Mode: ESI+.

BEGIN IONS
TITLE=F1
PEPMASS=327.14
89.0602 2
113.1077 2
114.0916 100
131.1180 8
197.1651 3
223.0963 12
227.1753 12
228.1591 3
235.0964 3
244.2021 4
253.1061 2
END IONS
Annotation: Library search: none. No formula scored well. Fragments with one fitting formula: 131.1180 C6H15N2O+, 114.0916 C6H12NO+. Observed at 2.2 min.

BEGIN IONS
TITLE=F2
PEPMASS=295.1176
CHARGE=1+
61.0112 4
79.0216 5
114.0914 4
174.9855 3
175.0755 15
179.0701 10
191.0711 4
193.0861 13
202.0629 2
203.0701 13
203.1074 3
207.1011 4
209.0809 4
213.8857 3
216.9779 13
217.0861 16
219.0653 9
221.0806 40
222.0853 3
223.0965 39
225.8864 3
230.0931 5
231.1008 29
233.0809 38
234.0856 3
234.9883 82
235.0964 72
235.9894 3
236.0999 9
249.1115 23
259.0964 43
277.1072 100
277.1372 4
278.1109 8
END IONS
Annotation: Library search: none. No formula scored well. Observed at 2.6 min.

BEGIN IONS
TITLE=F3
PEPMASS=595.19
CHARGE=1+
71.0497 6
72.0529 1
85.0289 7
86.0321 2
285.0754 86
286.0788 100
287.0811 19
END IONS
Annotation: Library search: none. No formula scored well. Fragments with one fitting formula: 85.0289 C4H5O2+, 71.0497 C4H7O+. Observed at 2.8 min.

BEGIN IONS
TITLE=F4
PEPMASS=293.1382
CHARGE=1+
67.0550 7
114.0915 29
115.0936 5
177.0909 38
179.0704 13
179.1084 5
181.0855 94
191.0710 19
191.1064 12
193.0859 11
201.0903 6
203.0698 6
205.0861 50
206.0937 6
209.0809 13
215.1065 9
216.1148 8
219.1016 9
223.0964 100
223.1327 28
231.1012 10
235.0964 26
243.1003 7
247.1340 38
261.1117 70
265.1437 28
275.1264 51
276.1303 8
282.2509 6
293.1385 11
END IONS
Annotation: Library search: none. No formula scored well. Fragments with one fitting formula: 114.0915 C6H12NO+, 67.0550 C5H7+. Observed at 2.8 min.

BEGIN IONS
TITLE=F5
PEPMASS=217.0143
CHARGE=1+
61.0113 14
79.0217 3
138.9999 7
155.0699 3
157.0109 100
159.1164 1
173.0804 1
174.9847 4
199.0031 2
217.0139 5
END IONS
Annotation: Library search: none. No formula scored well. Observed at 2.9 min.

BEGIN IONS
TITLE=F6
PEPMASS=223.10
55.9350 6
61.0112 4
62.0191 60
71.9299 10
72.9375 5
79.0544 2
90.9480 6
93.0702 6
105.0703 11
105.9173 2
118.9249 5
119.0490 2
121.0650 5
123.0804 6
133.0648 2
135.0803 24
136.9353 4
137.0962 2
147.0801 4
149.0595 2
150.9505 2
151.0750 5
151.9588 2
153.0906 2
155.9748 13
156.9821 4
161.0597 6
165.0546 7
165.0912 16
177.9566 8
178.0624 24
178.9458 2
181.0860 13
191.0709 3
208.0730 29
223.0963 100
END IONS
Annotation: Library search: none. No formula scored well. Fragments with one fitting formula: 105.0703 C8H9+, 93.0702 C7H9+. Observed at 2.9 min.

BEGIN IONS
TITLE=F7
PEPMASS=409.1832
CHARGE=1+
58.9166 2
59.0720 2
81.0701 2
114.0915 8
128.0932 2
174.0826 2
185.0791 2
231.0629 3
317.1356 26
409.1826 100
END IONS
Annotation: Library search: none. No formula scored well. Fragments with one fitting formula: 114.0915 C6H12NO+, 81.0701 C6H9+. Observed at 2.9 min.

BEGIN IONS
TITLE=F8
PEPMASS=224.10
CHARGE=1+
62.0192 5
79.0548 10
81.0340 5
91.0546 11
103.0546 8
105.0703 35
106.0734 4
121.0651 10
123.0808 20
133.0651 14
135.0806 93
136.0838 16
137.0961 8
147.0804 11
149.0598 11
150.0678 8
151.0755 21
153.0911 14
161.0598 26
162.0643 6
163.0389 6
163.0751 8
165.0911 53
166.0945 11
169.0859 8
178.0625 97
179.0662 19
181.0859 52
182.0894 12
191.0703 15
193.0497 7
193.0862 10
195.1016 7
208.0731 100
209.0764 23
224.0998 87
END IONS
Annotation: Composition C12H15O4+; not identified further. The selected precursor is its M+1 isotope peak. Observed at 3.0 min.

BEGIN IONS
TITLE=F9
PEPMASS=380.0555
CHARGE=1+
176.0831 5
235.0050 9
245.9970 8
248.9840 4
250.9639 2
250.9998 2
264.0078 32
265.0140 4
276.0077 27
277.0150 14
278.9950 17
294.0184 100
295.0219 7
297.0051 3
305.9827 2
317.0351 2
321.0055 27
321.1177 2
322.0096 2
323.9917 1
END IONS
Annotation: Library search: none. No formula scored well. Observed at 3.0 min.

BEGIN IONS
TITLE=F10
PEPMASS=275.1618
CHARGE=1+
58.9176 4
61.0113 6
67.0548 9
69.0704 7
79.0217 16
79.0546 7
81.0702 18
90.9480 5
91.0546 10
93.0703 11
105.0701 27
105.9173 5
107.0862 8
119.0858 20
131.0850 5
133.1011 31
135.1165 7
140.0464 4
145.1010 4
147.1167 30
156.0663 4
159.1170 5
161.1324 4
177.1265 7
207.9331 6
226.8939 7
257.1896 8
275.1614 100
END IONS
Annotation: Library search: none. No formula scored well. Fragments with one fitting formula: 161.1324 C12H17+, 156.0663 C7H10NO3+, 147.1167 C11H15+, 135.1165 C10H15+, 133.1011 C10H13+, 119.0858 C9H11+, 107.0862 C8H11+, 105.0701 C8H9+, 93.0703 C7H9+, 91.0546 C7H7+, 81.0702 C6H9+, 79.0546 C6H7+, 69.0704 C5H9+, 67.0548 C5H7+. Often a marker: 91.0546 (benzyl or tropylium); isomers are possible. Observed at 3.0 min.

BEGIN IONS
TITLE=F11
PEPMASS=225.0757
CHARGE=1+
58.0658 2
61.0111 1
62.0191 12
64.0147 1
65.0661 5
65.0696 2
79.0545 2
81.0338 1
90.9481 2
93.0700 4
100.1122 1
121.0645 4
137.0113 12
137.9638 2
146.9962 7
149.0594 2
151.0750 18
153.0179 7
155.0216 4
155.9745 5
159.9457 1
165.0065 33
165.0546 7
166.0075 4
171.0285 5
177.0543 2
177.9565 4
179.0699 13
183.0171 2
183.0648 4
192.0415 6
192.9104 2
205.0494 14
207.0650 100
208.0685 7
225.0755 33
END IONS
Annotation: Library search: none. No formula scored well. Observed at 3.1 min.

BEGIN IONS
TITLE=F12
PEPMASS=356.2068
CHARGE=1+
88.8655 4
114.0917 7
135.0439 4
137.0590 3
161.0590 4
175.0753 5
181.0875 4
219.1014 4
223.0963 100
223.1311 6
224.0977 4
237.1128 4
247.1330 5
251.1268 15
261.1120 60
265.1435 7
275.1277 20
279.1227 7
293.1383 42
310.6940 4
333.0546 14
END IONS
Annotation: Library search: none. No formula scored well. Fragments with one fitting formula: 114.0917 C6H12NO+. Observed at 3.1 min.

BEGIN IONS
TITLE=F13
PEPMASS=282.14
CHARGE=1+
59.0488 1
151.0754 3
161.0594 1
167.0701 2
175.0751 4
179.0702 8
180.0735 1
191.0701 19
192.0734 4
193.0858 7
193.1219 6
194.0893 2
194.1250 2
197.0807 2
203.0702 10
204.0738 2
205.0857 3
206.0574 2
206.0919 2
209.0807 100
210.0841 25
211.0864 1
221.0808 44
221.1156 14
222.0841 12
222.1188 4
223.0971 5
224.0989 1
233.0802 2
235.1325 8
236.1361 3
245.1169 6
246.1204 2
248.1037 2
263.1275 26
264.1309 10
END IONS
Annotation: Reads as calcium adduct ion (CaC10H28NO3S+). Observed at 3.2 min.

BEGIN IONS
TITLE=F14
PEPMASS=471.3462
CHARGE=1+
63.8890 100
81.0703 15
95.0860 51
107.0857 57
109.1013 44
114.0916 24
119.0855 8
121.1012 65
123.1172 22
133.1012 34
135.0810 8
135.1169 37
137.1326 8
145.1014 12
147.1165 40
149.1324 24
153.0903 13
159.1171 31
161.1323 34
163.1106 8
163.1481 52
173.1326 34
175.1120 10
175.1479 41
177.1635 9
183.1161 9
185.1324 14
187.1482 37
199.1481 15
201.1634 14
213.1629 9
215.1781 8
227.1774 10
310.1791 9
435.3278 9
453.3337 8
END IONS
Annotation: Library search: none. No formula scored well. Fragments with one fitting formula: 173.1326 C13H17+, 163.1481 C12H19+, 161.1323 C12H17+, 159.1171 C12H15+, 149.1324 C11H17+, 147.1165 C11H15+, 145.1014 C11H13+, 137.1326 C10H17+, 135.1169 C10H15+, 135.0810 C9H11O+, 133.1012 C10H13+, 123.1172 C9H15+, 121.1012 C9H13+, 119.0855 C9H11+, 114.0916 C6H12NO+, 109.1013 C8H13+, 107.0857 C8H11+, 95.0860 C7H11+, 81.0703 C6H9+. Observed at 3.2 min.

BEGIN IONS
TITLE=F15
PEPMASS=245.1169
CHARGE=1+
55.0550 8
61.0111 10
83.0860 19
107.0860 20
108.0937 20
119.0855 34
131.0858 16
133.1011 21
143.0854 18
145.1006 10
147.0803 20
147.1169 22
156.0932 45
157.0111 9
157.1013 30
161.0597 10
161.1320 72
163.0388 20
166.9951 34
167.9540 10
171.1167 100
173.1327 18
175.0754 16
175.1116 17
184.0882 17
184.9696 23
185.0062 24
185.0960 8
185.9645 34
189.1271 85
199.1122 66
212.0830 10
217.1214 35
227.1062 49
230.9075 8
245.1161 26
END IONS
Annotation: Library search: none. No formula scored well. Fragments with one fitting formula: 173.1327 C13H17+, 171.1167 C13H15+, 157.1013 C12H13+, 147.1169 C11H15+, 143.0854 C11H11+, 133.1011 C10H13+, 131.0858 C10H11+, 119.0855 C9H11+, 107.0860 C8H11+, 83.0860 C6H11+, 55.0550 C4H7+. Observed at 3.3 min.

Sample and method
Organism: Euphorbiaceae
Acquired on: Q-Exactive Plus
Preparation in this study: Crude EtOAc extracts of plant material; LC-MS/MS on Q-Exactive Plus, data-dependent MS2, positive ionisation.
Material: plant crude extract
Extract: ethyl acetate
Setting: New Caledonia
Method: Q-Exactive Plus, ddMS2, positive mode
Data set: New Caledonian Euphorbiaceae part2
Repository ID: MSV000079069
